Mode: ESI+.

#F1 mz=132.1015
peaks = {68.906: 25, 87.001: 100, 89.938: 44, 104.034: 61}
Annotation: Tentative composition C6H14NO2+. Some main peaks are unassigned, so the spectrum may be mixed. The spectrum may be mixed. RT = 12.7 min Collision energy 35.

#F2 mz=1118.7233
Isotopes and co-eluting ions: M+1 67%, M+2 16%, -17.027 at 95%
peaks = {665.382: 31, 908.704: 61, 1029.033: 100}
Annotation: Tentative composition C60H96N9O11+. Another ion of the same compound would help confirm this. Some main peaks are unassigned, so the spectrum may be mixed. RT = 13.2 min Collision energy 35.

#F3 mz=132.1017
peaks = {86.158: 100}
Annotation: Tentative composition C6H14NO2+. A better scan would help confirm this. Some main peaks are unassigned, so the spectrum may be mixed. The spectrum may be mixed. RT = 12.6 min Collision energy 35.

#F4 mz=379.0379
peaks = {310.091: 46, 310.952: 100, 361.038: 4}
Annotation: Reads as inorganic or metal-containing ion. A better scan would help confirm this. RT = 13.0 min Collision energy 35.

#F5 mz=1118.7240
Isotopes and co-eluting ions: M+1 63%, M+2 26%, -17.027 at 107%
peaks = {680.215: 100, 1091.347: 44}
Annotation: Tentatively Aureobasidin A, CCC(C)C1NC(=O)C2CCCN2C(=O)C(Cc2ccccc2)N(C)C(=O)C(Cc2ccccc2)NC(=O)C(C(C)C)N(C)C(=O)C(C(C)CC)OC(=O)C(C(C)(C)O)N(C)C(=O)C(CC(C)C)NC(=O)C(C(C)C)N(C)C1=O or a related isomer (C60H92N8O11, [M+NH4]+). Another ion of the same compound would help confirm this. RT = 12.8 min Collision energy 35.

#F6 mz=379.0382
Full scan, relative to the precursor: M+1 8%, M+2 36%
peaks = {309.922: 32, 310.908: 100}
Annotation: Reads as inorganic or metal-containing ion. A better scan would help confirm this. RT = 12.8 min Collision energy 35.

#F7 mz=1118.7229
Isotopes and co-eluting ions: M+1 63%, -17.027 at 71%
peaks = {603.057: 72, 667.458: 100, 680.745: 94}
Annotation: Tentative composition C60H96N9O11+. Another ion of the same compound would help confirm this. Some main peaks are unassigned, so the spectrum may be mixed. RT = 13.4 min Collision energy 35.

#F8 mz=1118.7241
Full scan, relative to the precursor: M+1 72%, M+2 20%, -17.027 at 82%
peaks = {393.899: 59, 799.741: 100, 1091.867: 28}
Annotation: Tentative composition C60H96N9O11+. Another ion of the same compound would help confirm this. RT = 13.0 min Collision energy 35.

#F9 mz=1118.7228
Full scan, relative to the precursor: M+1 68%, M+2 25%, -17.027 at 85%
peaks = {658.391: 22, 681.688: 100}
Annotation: Tentative composition C60H96N9O11+. Another ion of the same compound would help confirm this. RT = 13.1 min Collision energy 35.

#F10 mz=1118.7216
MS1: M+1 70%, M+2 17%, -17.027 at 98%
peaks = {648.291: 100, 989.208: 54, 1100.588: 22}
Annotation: Tentative composition C60H96N9O11+. Another ion of the same compound would help confirm this. RT = 13.0 min Collision energy 35.

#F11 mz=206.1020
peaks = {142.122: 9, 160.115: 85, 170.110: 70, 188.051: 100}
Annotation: Tentative composition C8H16NO5+. A better scan would help confirm this. Some main peaks are unassigned, so the spectrum may be mixed. RT = 12.9 min Collision energy 35.

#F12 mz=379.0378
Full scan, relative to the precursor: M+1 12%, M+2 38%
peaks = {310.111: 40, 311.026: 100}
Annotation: Reads as inorganic or metal-containing ion. A better scan would help confirm this. RT = 12.8 min Collision energy 35.

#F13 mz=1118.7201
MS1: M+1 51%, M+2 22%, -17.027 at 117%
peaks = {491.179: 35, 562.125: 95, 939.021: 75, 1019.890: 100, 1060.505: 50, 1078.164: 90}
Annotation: Tentative composition C60H96N9O11+. Another ion of the same compound would help confirm this. Some main peaks are unassigned, so the spectrum may be mixed. RT = 12.9 min Collision energy 35.

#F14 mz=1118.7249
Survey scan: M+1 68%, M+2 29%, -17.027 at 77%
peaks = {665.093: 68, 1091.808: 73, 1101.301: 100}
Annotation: Tentative composition C60H96N9O11+. Another ion of the same compound would help confirm this. Some main peaks are unassigned, so the spectrum may be mixed. RT = 13.2 min Collision energy 35.

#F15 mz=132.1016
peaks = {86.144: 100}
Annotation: Tentative composition C6H14NO2+. A better scan would help confirm this. Some main peaks are unassigned, so the spectrum may be mixed. RT = 12.6 min Collision energy 35.

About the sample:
Study organism: Brassica oleracea var. capitata
Acquired on: LTQ-FT (Thermo Fisher Scientific)
Run details: organism: Brassica oleracea var. capitata; cultivar: Kanroku; tissue: leaf
Data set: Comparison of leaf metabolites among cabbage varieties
